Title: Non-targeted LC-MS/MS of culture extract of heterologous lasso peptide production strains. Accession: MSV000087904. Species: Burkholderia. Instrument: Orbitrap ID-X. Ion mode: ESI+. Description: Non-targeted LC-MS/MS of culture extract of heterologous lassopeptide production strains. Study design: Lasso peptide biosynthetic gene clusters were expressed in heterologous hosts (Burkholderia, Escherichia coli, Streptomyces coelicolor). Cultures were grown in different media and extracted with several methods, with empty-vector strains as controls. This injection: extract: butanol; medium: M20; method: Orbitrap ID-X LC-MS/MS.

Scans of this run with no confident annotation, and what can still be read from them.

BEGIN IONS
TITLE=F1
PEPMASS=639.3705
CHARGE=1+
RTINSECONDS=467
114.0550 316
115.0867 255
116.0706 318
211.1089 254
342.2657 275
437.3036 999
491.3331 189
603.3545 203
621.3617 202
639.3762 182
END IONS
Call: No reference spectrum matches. Formula: undetermined. By mass alone: 116.0706 C5H10NO2+, 115.0867 C5H11N2O+, 114.0550 C5H8NO2+.

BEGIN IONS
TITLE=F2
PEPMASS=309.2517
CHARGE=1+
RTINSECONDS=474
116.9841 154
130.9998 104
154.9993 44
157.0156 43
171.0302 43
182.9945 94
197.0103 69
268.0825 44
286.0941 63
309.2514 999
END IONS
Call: The ion is C16H34N2NaO2+. This ion alone may not settle the call.

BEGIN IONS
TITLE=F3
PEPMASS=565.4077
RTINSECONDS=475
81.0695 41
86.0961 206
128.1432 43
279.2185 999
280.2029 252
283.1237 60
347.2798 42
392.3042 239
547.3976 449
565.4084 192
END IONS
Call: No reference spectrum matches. Formula: undetermined. Neutral losses: H2O to 547.3976. By mass alone: 86.0961 C5H12N+. Commonly read as 86.0961 (leucine or isoleucine immonium), though other structures fit.
